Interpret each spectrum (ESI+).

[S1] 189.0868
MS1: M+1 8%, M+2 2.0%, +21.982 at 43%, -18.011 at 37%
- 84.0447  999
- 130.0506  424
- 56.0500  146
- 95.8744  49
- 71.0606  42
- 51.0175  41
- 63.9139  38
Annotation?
Tentatively Aceglutamide, CC(=O)NC(CCC(N)=O)C(=O)O (C7H12N2O4, [M+H]+). Retention 5.1 min. Energy setting: 53.
Ranked candidates for C7H12N2O4 [M+H]+: Aceglutamide, CC(=O)NC(CCC(N)=O)C(=O)O (67%); none of these (33%)
Peak assignments: 56.0500 C3H6N+; 71.0606 C3H7N2+; 84.0447 C4H6NO+; 130.0506 C5H8NO3+

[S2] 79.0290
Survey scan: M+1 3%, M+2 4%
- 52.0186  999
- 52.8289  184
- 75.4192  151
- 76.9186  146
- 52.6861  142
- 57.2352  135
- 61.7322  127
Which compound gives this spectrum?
Composition C4H3N2+; not identified further. A better scan would help confirm this. Retention 5.1 min. Energy setting: 53.
Ranked candidates for C4H2N2 [M+H]+: fumaronitrile, N#CC=CC#N (10%); 2,6-diazabicyclo[2.2.0]hexa-1(6),2,4-triene, c1nc2ncc1-2 (3%); none of these (87%)
Peak assignments: 52.0186 C3H2N+

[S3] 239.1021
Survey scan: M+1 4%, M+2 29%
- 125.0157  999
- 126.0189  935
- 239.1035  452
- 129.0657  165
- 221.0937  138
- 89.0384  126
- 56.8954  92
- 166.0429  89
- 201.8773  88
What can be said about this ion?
Composition C13H17ClNO+; not identified further. The selected precursor is its M+1 isotope peak. Retention 5.1 min. Energy setting: 53.

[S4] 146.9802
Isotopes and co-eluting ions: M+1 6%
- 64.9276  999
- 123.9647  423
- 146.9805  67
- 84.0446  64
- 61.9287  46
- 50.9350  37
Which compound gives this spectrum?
Reads as inorganic or metal-containing ion. Retention 5.1 min. Energy setting: 53.

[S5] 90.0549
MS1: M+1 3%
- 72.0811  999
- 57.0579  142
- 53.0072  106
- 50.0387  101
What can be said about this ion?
Best ion formula, uncertain: C3H8NO2+. Some main peaks are unassigned, so the spectrum may be mixed. Retention 5.1 min. Energy setting: 53.

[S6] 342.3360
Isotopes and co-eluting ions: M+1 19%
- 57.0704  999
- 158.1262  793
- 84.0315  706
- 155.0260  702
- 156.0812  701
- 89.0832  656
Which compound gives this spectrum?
Best ion formula, uncertain: C21H44NO2+. Retention 5.1 min. Energy setting: 53.

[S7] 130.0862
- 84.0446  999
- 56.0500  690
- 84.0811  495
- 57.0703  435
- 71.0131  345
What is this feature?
Ion C6H12NO2+, likely [M+H]+ of C6H11NO2; structure open. The spectrum may be mixed. Retention 5.1 min. Energy setting: 53.
Ranked candidates for C6H11NO2 [M+H]+: Pipecolic acid, O=C(O)C1CCCCN1 (34%); none of these (66%)
Peak assignments: 56.0500 C3H6N+; 57.0703 C4H9+; 71.0131 C3H3O2+; 84.0446 C4H6NO+; 84.0811 C5H10N+

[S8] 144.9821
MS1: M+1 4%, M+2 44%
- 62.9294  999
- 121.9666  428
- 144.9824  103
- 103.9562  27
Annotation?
Reads as inorganic or metal-containing ion. Retention 5.2 min. Energy setting: 53.

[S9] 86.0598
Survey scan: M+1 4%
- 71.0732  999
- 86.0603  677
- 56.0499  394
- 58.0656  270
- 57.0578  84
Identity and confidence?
Ion C4H8NO+, likely [M+H]+ of C4H7NO; structure open. Retention 5.2 min. Energy setting: 53.

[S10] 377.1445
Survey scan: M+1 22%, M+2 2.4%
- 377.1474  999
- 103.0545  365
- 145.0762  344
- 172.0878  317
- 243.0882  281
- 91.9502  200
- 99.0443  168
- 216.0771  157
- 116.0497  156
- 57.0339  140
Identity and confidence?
Tentatively Riboflavin, Cc1cc2nc3c(=O)[nH]c(=O)nc-3n(CC(O)C(O)C(O)CO)c2cc1C (C17H20N4O6, [M+H]+). Retention 5.2 min. Energy setting: 53.
Ranked candidates for C17H20N4O6 [M+H]+: Riboflavin, Cc1cc2nc3c(=O)[nH]c(=O)nc-3n(CC(O)C(O)C(O)CO)c2cc1C (52%); Cc1cc2nc3[nH]c(=O)n(CC(O)C(O)C(O)CO)c(=O)c3nc2cc1C (14%); Cc1cc2nc(-c3nnco3)c(=O)n(CC(O)C(O)C(O)CO)c2cc1C (9%); Cc1cc2nc3c(=O)[nH]c(=O)[nH]c3nc2cc1CCC(O)C(O)C(O)CO (3%); none of these (22%)
Peak assignments: 57.0339 C3H5O+; 99.0443 C5H7O2+; 103.0545 C8H7+; 116.0497 C8H6N+; 145.0762 C9H9N2+; 172.0878 C10H10N3+; 216.0771 C11H10N3O2+; 243.0882 C12H11N4O2+; 377.1474 precursor

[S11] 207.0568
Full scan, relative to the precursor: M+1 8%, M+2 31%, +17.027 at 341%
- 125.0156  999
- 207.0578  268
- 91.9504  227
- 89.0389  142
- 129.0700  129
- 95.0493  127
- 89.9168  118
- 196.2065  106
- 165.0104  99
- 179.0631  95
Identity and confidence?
Best ion formula, uncertain: C12H12ClO+. Retention 5.2 min. Energy setting: 53.
Ranked candidates for C12H11ClO [M+H]+: 2-[(4-chlorophenyl)methyl]-5-methylfuran, Cc1ccc(Cc2ccc(Cl)cc2)o1 (13%); 2-[(2-chlorophenyl)methyl]-5-methylfuran, Cc1ccc(Cc2ccccc2Cl)o1 (5%); none of these (82%)
Peak assignments: 89.0389 C7H5+; 95.0493 C6H7O+; 125.0156 C7H6Cl+; 129.0700 C10H9+; 165.0104 C9H6ClO+; 179.0631 C11H12Cl+; 207.0578 precursor

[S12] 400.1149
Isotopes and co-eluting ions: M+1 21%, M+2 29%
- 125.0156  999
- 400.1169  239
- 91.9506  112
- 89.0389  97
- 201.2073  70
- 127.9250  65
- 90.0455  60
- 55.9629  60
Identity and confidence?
Ranked ion formulas (unconfirmed): C18H23ClNO7+ 0.59; C17H23NO8P+ 0.10. Assuming C18H23ClNO7+: fragments: 125.0156 C7H6Cl+, 89.0389 C7H5+. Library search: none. Retention 5.2 min. Energy setting: 53.

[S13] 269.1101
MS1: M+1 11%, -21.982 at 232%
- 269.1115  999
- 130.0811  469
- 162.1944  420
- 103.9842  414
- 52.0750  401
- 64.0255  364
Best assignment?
Composition C10H18N2NaO5+; not identified further. This ion alone may not settle the call. Retention 5.2 min. Energy setting: 53.

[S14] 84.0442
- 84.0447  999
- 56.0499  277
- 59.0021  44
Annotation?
Composition C4H6NO+; not identified further. A better scan would help confirm this. The spectrum may be mixed. Retention 5.2 min. Energy setting: 53.
Peak assignments: 56.0499 C3H6N+; 84.0447 precursor

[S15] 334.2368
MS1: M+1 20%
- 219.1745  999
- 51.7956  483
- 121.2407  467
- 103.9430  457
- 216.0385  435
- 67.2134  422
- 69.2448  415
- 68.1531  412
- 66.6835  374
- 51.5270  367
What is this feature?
Composition C20H32NO3+; not identified further. Some main peaks are unassigned, so the spectrum may be mixed. Retention 5.2 min. Energy setting: 53.

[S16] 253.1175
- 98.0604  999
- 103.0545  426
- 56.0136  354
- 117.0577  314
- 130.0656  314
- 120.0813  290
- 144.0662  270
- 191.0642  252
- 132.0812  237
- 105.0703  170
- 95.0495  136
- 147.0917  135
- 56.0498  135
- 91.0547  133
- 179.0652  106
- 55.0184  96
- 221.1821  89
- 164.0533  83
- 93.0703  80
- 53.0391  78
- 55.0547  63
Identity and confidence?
Best ion formula, uncertain: C12H17N2O4+. The spectrum may be mixed. Retention 5.2 min. Energy setting: 53.
Peak assignments: 53.0391 C4H5+; 55.0184 C3H3O+; 55.0547 C4H7+; 56.0136 C2H2NO+; 56.0498 C3H6N+; 91.0547 C7H7+; 93.0703 C7H9+; 95.0495 C6H7O+; 98.0604 C5H8NO+; 103.0545 C8H7+; 105.0703 C8H9+; 117.0577 C8H7N+•; 120.0813 C8H10N+; 130.0656 C9H8N+; 132.0812 C9H10N+; 144.0662 C6H10NO3+; 147.0917 C9H11N2+

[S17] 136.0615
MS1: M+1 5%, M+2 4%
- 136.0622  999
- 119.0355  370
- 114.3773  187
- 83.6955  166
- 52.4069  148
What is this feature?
Composition C5H6N5+; not identified further. A better scan would help confirm this. Retention 5.2 min. Energy setting: 53.

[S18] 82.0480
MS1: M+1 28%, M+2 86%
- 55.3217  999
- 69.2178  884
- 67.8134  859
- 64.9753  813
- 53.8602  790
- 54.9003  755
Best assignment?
Composition C4H5N2+; not identified further. The selected precursor is its M+1 isotope peak. Retention 5.2 min. Energy setting: 53.

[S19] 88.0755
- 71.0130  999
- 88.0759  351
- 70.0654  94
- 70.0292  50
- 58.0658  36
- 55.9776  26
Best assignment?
Best ion formula, uncertain: C4H10NO+. Some main peaks are unassigned, so the spectrum may be mixed. The spectrum may be mixed. Retention 5.2 min. Energy setting: 53.

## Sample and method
Species: Rattus norvegicus
Acquired on: Thermo Q Exactive Orbitrap
Time: 3 weeks treatment
Material: serum
Treatment: vehicle (saline)
Health: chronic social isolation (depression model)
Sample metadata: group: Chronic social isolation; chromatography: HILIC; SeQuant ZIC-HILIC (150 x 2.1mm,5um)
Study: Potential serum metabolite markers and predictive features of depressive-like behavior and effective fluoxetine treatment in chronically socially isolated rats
